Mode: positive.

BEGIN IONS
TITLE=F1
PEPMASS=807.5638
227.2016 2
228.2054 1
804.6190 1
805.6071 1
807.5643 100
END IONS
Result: Ion formula C44H80NaO11+; adduct and structure open. Another ion of the same compound would help confirm this. Observed at 9.4 min.

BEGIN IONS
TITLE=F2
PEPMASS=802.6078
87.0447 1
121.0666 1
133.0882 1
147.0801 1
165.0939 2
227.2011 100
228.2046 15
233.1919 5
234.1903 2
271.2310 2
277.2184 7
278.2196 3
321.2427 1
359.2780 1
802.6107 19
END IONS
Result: Likely CCCCCCCCCCCC(=O)OCCOCCOCCOCCOCCOCCOCCOCCOCCOc1ccc(CCCCCCCC)cc1 or a close isomer (C44H80O11, [M+NH4]+). This scan alone may not settle the call. Estimated probability 0.70. Observed at 9.4 min.
Ranked candidates for C44H80O11 [M+NH4]+: CCCCCCCCCCCC(=O)OCCOCCOCCOCCOCCOCCOCCOCCOCCOc1ccc(CCCCCCCC)cc1: 0.70; not listed: 0.30
Peaks: 802.6107: C44H84NO11+ precursor; 277.2184: C18H29O2+; 233.1919: C16H25O+; 227.2011: C14H27O2+

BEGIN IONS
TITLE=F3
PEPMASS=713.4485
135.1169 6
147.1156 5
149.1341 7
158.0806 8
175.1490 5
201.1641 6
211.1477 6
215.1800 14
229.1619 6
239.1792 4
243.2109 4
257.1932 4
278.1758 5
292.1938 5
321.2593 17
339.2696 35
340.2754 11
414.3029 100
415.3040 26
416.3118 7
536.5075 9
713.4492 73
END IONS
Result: Ion formula probably C36H66NaO12+. Another ion of the same compound would help confirm this. Observed at 9.4 min.

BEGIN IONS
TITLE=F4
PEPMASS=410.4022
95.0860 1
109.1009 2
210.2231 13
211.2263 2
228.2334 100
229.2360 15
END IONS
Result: Ion formula C26H52NO2+; adduct and structure open. Class: Fatty Acyls. This scan alone may not settle the call. Estimated probability 0.93. Observed at 9.4 min.
Peaks: 228.2334: C14H30NO+ (C12H22O lost); 210.2231: C14H28N+

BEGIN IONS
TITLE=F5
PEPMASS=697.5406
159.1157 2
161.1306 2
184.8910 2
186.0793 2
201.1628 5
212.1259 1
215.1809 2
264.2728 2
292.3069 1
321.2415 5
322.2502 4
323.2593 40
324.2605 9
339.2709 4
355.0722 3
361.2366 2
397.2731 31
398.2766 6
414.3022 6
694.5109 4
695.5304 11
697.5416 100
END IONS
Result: Likely formula C42H74O6 ([M+Na]+, ion C42H74NaO6+). Class: Steroids and steroid derivatives. Estimated probability 0.78. Observed at 9.5 min.
Ranked candidates for C42H74O6 [M+Na]+: CCCCCCC(O)CCCCCCCCCCC(=O)OC1CCC2(C)C(CCC3C2CC(O)C2(C)C(C(C)CCC(=O)O)CCC32)C1 (in silico): 0.14; CCCCCCC(O)CCCCCCCCCCC(=O)OC1CCC2(C)C(C1)CC(O)C1C2CCC2(C)C(C(C)CCC(=O)O)CCC12 (in silico): 0.04; not listed: 0.82
Peaks: 697.5416: C42H74NaO6+ precursor; 397.2731: C24H38NaO3+; 339.2709: C24H35O+; 323.2593: C20H35O3+; 215.1809: C16H23+

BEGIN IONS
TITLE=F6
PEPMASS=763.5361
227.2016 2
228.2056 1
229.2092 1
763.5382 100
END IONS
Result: Ion formula C42H76NaO10+; adduct and structure open. Another ion of the same compound would help confirm this. Observed at 9.5 min.

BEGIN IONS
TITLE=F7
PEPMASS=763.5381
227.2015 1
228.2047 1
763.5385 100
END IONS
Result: Likely CCCCCCCCCCCC(=O)OCCOCCOCCOCCOCCOCCOCCOCCOc1ccc(CCCCCCCC)cc1 or a close isomer (C42H76O10, [M+Na]+). Class: Benzene and substituted derivatives. Another ion of the same compound would help confirm this. Estimated probability 0.72. Observed at 9.5 min.
Peaks: 763.5385: C42H76NaO10+ precursor; 227.2015: C14H27O2+

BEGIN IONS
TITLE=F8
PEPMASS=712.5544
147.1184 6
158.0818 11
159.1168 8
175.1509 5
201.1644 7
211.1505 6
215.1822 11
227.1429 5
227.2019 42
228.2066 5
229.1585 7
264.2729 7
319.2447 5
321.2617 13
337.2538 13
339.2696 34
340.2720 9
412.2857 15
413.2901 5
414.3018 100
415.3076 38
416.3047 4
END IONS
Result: Likely formula C44H73NO6 ([M+H]+, ion C44H74NO6+). This scan alone may not settle the call. Estimated probability 0.79. Observed at 9.5 min.
Ranked candidates for C44H73NO6 [M+H]+: CCCCCC=CCC=CCCCCCCCC(=O)OC1CCC2(C)C(CCC3C2CC(O)C2(C)C(C(C)CCC(=O)NCC(=O)O)CCC32)C1: 0.34; CCCCCC=CCC=CCCCCCCCC(=O)OC1CCC2(C)C(C1)CC(O)C1C2CCC2(C)C(C(C)CCC(=O)NCC(=O)O)CCC12 (in silico): 0.04; not listed: 0.62
Peaks: 414.3018: C26H40NO3+; 412.2857: C26H38NO3+; 339.2696: C24H35O+; 337.2538: C24H33O+; 321.2617: C17H37O5+; 229.1585: C16H21O+; 227.2019: C14H27O2+; 227.1429: C16H19O+; 201.1644: C15H21+; 159.1168: C12H15+; 158.0818: C7H12NO3+

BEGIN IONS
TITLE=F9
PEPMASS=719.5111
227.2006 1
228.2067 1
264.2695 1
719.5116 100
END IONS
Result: Ion formula C40H72NaO9+; adduct and structure open. Class: Benzene and substituted derivatives. Another ion of the same compound would help confirm this. Estimated probability 0.96. Observed at 9.5 min.
Peaks: 719.5116: C40H72NaO9+ precursor; 227.2006: C14H27O2+

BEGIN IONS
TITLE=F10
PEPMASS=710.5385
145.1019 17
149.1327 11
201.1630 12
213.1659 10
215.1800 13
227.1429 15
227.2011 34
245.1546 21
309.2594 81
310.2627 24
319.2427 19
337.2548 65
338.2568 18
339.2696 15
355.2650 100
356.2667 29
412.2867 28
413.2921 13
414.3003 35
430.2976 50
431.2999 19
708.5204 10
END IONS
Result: Likely formula C44H71NO6 ([M+H]+, ion C44H72NO6+). Class: Steroids and steroid derivatives. This scan alone may not settle the call. Estimated probability 0.90. Observed at 9.5 min.
Ranked candidates for C44H71NO6 [M+H]+: CCCCCC=CCC=CCCCCCCCC(=O)OC1CCC2(C)C(CCC3C2CC(=O)C2(C)C(C(C)CCC(=O)NCC(=O)O)CCC32)C1 (in silico): 0.17; not listed: 0.83
Peaks: 430.2976: C26H40NO4+; 414.3003: C26H40NO3+; 412.2867: C26H38NO3+; 355.2650: C24H35O2+; 339.2696: C24H35O+; 319.2427: C24H31+; 309.2594: C23H33+; 245.1546: C16H21O2+; 227.2011: C14H27O2+; 227.1429: C16H19O+; 215.1800: C16H23+; 201.1630: C15H21+; 149.1327: C11H17+; 145.1019: C11H13+

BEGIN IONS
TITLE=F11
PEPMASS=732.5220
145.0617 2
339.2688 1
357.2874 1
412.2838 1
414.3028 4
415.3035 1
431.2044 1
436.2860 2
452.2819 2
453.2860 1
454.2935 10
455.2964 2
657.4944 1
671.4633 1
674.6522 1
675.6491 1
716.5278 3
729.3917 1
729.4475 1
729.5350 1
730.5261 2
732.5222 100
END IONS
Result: Likely formula C44H71NO6 ([M+Na]+, ion C44H71NNaO6+). Class: Steroids and steroid derivatives. Another ion of the same compound would help confirm this. Estimated probability 0.81. Observed at 9.6 min.
Peaks: 732.5222: C44H71NNaO6+ precursor; 671.4633: C42H64NaO5+ (C2H7NO lost); 452.2819: C28H38NO4+; 414.3028: C26H40NO3+; 145.0617: C8H10NaO+

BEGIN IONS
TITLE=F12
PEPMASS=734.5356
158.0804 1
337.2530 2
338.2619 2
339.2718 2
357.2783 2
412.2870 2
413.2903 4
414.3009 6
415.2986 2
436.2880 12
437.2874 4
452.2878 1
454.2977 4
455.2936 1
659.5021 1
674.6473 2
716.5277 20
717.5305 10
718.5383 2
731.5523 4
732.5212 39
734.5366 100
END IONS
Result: Ion formula probably C44H73NNaO6+. Class: Steroids and steroid derivatives. Estimated probability 0.83. Observed at 9.6 min.
Peaks: 734.5366: C44H73NNaO6+ precursor; 716.5277: C44H71NNaO5+ (H2O lost); 454.2977: C28H40NO4+; 436.2880: C28H38NO3+; 412.2870: C26H38NO3+

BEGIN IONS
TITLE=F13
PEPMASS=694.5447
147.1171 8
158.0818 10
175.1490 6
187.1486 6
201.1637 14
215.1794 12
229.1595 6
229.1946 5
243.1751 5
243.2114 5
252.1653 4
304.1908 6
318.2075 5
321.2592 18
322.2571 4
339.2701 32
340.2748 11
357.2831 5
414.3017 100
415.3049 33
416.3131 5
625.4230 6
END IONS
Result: By mass alone: 147.1171 C11H15+. Candidate ion formulas, none certain: C44H72NO5+ (93% of fragment height). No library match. Observed at 9.6 min.

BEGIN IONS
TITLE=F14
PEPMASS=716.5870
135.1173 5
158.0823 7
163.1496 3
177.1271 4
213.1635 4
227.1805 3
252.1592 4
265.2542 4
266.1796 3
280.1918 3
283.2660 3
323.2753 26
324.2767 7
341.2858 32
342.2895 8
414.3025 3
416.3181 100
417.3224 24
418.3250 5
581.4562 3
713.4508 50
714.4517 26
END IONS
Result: Ion formula probably C44H78NO6+. Estimated probability 0.64. Observed at 9.6 min.
Ranked candidates for C44H77NO6 [M+H]+: CCCCCCC(O)CCCCCCCCCCC(=O)OC1CCC2(C)C(CCC3C2CCC2(C)C(C(C)CCC(=O)NCC(=O)O)CCC32)C1 (in silico): 0.18; not listed: 0.82
Peaks: 416.3181: C26H42NO3+; 341.2858: C24H37O+; 323.2753: C24H35+; 265.2542: C18H33O+; 252.1592: C14H22NO3+; 158.0823: C7H12NO3+; 135.1173: C10H15+

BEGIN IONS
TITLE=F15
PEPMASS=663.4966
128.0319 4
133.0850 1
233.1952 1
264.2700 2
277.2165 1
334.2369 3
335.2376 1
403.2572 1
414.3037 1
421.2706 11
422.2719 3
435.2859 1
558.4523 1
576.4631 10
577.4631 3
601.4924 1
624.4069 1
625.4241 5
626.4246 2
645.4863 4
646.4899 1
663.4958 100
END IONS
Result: Tentatively Topostin D (D640), CCCCCCCCCCCCCC(CC(=O)NCC(=O)NC(CO)C(=O)O)OC(=O)CCCCCCCCCCCC(C)C or a related isomer (C36H68N2O7, [M+Na]+). Class: Carboxylic acids and derivatives. Estimated probability 0.52. Observed at 9.8 min.
Ranked candidates for C36H68N2O7 [M+Na]+: CC(C)CCCCCCCCCCCC(=O)OC(CCCCCCCCCCC(C)C)CC(=O)NCC(=O)NC(CO)C(=O)O: 0.30; Topostin D (D640), CCCCCCCCCCCCCC(CC(=O)NCC(=O)NC(CO)C(=O)O)OC(=O)CCCCCCCCCCCC(C)C: 0.11; NAGlySer 15:0/16:0, CCCCCCCCCCCCCCC(=O)OC(CCCCCCCC)CCCCCCC(=O)NCC(=O)NC(CO)C(=O)O: 0.04; CC(C)CCCCCCCCCCCC(CC(=O)NCC(=O)NC(CO)C(=O)O)OC(=O)CCCCCCCCCCC(C)C (in silico): 0.03; not listed: 0.52
Peaks: 645.4863: C36H66N2NaO6+ (H2O lost); 601.4924: C35H66N2NaO4+ (CH2O3 lost); 435.2859: C22H40N2NaO5+; 421.2706: C21H38N2NaO5+; 403.2572: C21H36N2NaO4+; 277.2165: C18H29O2+; 264.2700: C18H34N+; 128.0319: C3H7NNaO3+

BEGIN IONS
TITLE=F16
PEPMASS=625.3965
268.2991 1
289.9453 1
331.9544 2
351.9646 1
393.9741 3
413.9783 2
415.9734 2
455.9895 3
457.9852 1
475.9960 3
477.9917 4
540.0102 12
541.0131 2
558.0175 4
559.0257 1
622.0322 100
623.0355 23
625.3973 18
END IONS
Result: Ion formula C32H58NaO10+; adduct and structure open. Another ion of the same compound would help confirm this. Some main peaks are unassigned, so the spectrum may be mixed. Observed at 9.8 min.

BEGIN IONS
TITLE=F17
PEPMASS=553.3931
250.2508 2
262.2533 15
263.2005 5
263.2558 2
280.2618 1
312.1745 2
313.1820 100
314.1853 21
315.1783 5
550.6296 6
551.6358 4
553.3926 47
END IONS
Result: Ion formula probably C30H58NaO5S+. Estimated probability 0.71. Observed at 9.8 min.
Ranked candidates for C30H58O5S [M+Na]+: Didodecyl 3,3'-sulphinylbispropionate, CCCCCCCCCCCCOC(=O)CC[S+]([O-])CCC(=O)OCCCCCCCCCCCC: 0.37; not listed: 0.63
Peaks: 553.3926: C30H58NaO5S+ precursor; 263.2005: C17H27O2+

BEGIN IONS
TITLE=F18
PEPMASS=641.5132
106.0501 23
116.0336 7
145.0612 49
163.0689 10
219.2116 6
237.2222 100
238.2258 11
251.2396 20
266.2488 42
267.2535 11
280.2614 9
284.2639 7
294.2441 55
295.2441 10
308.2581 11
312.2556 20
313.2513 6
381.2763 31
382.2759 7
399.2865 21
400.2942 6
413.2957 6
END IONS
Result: Likely formula C36H68N2O7 ([M+H]+, ion C36H69N2O7+). Class: Carboxylic acids and derivatives. This scan alone may not settle the call. Estimated probability 0.91. Observed at 9.8 min.
Ranked candidates for C36H68N2O7 [M+H]+: CC(C)CCCCCCCCCCCC(=O)OC(CCCCCCCCCCC(C)C)CC(=O)NCC(=O)NC(CO)C(=O)O: 0.08; Topostin D (D640), CCCCCCCCCCCCCC(CC(=O)NCC(=O)NC(CO)C(=O)O)OC(=O)CCCCCCCCCCCC(C)C: 0.08; NAGlySer 15:0/16:0, CCCCCCCCCCCCCCC(=O)OC(CCCCCCCC)CCCCCCC(=O)NCC(=O)NC(CO)C(=O)O: 0.04; not listed: 0.80
Peaks: 399.2865: C21H39N2O5+; 382.2759: C18H40NO7+; 381.2763: C21H37N2O4+; 308.2581: C19H34NO2+; 295.2441: C22H31+; 294.2441: C18H32NO2+; 280.2614: C18H34NO+; 266.2488: C17H32NO+; 237.2222: C16H29O+; 219.2116: C16H27+; 145.0612: C5H9N2O3+; 116.0336: C4H6NO3+; 106.0501: C3H8NO3+

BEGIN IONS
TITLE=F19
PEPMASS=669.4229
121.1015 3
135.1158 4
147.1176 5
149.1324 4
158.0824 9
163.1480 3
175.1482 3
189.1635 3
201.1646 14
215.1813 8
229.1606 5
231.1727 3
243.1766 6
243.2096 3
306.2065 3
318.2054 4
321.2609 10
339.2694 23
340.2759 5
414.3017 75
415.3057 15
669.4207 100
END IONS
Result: Ion formula C34H62NaO11+; adduct and structure open. Another ion of the same compound would help confirm this. Observed at 10.0 min.

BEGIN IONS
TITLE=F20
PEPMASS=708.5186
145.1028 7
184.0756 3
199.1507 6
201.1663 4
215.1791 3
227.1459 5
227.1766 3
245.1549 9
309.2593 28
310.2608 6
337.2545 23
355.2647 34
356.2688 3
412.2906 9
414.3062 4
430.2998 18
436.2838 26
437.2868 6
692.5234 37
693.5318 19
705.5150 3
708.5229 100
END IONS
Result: Likely formula C42H71NO6 ([M+Na]+, ion C42H71NNaO6+). Class: Steroids and steroid derivatives. Another ion of the same compound would help confirm this. Estimated probability 0.91. Observed at 10.0 min.
Peaks: 708.5229: C42H71NNaO6+ precursor; 436.2838: C26H39NNaO3+; 355.2647: C24H35O2+; 337.2545: C24H33O+; 309.2593: C23H33+; 245.1549: C16H21O2+; 215.1791: C16H23+; 184.0756: C12H10NO+

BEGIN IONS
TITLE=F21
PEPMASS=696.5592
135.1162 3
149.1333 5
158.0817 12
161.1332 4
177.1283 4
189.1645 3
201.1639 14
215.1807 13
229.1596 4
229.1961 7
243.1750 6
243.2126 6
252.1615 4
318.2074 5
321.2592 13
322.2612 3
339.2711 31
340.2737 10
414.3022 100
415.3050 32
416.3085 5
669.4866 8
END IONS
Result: Ion formula probably C44H74NO5+. Another ion of the same compound would help confirm this. Estimated probability 0.61. Observed at 10.0 min.
Peaks: 414.3022: C26H40NO3+; 339.2711: C24H35O+; 321.2592: C24H33+; 318.2074: C19H28NO3+; 243.2126: C18H27+; 243.1750: C17H23O+; 229.1961: C17H25+; 229.1596: C16H21O+; 215.1807: C16H23+; 201.1639: C15H21+; 158.0817: C7H12NO3+; 149.1333: C11H17+

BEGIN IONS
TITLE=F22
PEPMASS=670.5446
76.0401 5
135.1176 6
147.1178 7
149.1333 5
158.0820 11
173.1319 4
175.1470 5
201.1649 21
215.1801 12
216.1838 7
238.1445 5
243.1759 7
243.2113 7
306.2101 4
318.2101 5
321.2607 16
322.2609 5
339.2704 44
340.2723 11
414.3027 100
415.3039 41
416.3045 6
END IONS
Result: Tentatively CCCCCCCCCCCCCCCC(=O)OC1CCC2(C)C(CCC3C2CC(O)C2(C)C(C(C)CCC(=O)NCC(=O)O)CCC32)C1 or a related isomer (C42H73NO6, [M+H-H2O]+). Estimated probability 0.55. Observed at 10.0 min.
Ranked candidates for C42H73NO6 [M+H-H2O]+: CCCCCCCCCCCCCCCC(=O)OC1CCC2(C)C(CCC3C2CC(O)C2(C)C(C(C)CCC(=O)NCC(=O)O)CCC32)C1: 0.55; not listed: 0.45
Peaks: 414.3027: C26H40NO3+; 339.2704: C24H35O+; 322.2609: C16H36NO5+; 321.2607: C17H37O5+; 243.2113: C18H27+; 243.1759: C17H23O+; 238.1445: C13H20NO3+; 215.1801: C16H23+; 201.1649: C15H21+; 175.1470: C13H19+; 173.1319: C13H17+; 158.0820: C7H12NO3+; 149.1333: C11H17+; 147.1178: C11H15+; 135.1176: C10H15+; 76.0401: C2H6NO2+

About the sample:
Species: Homo sapiens
Mass spectrometer: maXis
Preparation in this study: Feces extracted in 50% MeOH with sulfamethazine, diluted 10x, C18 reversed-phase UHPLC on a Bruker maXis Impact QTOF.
Material: feces
Treatment: with buffer
Extract: 50% methanol
Clinical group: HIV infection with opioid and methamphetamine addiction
Method: C18 RP-UHPLC, Bruker maXis Impact
Project: SEED - HNRC MIBI HIV fecal samples 04042019
Keywords: CMI, SEED, HIV, fecal, Human
